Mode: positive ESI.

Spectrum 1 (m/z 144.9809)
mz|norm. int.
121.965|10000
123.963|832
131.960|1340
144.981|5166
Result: Likely inorganic or metal-containing ion. (p = 0.80). Eluted at 874 s.

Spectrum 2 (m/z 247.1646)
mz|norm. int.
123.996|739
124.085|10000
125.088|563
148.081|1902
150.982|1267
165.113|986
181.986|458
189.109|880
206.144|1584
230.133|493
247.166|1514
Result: Ion formula C12H19N6+; adduct and structure open. A better scan would help confirm this. (p = 0.91). Eluted at 874 s.
Peak formulas, by exact mass: m/z 247.166 C12H19N6+ precursor; m/z 165.113 C8H13N4+ loss of C4H6N2; m/z 124.085 C6H10N3+

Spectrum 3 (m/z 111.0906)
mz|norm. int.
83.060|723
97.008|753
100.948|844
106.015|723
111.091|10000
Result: Ion formula C6H11N2+; adduct and structure open. A better scan would help confirm this. Eluted at 875 s.

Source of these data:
Species: Citrus medica
Instrument: maXis 4G
Extract: ethanol
Material: leaf
Strain: Citron
Project: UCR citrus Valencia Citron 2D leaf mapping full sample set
